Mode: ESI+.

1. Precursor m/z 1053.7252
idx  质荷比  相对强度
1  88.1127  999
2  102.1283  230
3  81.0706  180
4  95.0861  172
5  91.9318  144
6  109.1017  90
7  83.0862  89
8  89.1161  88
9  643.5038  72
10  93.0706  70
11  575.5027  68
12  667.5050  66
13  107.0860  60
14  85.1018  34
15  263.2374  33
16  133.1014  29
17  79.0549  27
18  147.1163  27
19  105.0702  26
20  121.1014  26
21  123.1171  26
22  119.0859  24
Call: By mass alone: 109.1017 C8H13+, 107.0860 C8H11+, 102.1283 C6H16N+, 95.0861 C7H11+, 93.0706 C7H9+, 88.1127 C5H14N+, 83.0862 C6H11+, 81.0706 C6H9+. Retention time: 935 s.

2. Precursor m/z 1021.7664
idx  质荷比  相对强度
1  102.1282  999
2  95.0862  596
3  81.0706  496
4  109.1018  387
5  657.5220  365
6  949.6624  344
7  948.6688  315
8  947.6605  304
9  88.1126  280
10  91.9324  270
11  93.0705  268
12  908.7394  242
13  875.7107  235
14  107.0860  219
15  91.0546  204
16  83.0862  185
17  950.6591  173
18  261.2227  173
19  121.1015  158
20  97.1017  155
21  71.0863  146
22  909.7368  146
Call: Mass differences fit C6H10O4 to 875.7107. By mass alone: 121.1015 C9H13+, 109.1018 C8H13+, 107.0860 C8H11+, 102.1282 C6H16N+, 97.1017 C7H13+, 95.0862 C7H11+, 93.0705 C7H9+, 91.0546 C7H7+, 88.1126 C5H14N+, 83.0862 C6H11+, 81.0706 C6H9+, 71.0863 C5H11+. Retention time: 935 s.

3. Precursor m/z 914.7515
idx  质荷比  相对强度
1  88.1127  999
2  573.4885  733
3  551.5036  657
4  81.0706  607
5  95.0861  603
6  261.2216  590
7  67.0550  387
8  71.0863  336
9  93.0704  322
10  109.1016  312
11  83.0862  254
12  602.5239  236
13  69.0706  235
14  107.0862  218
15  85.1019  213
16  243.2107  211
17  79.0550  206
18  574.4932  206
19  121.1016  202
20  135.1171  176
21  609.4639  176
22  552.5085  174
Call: By mass alone: 135.1171 C10H15+, 121.1016 C9H13+, 109.1016 C8H13+, 107.0862 C8H11+, 95.0861 C7H11+, 93.0704 C7H9+, 88.1127 C5H14N+, 85.1019 C6H13+, 83.0862 C6H11+, 81.0706 C6H9+, 79.0550 C6H7+, 71.0863 C5H11+, 69.0706 C5H9+, 67.0550 C5H7+. Retention time: 935 s.

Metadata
Source: Homo sapiens
Mass spectrometer: Q-Exactive
Preparation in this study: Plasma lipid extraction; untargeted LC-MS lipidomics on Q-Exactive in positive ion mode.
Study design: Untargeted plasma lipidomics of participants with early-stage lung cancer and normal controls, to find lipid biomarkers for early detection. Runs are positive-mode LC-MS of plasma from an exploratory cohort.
Method: positive mode LC-MS, Q-Exactive
Clinical group: early-stage lung cancer
Material: plasma
Title: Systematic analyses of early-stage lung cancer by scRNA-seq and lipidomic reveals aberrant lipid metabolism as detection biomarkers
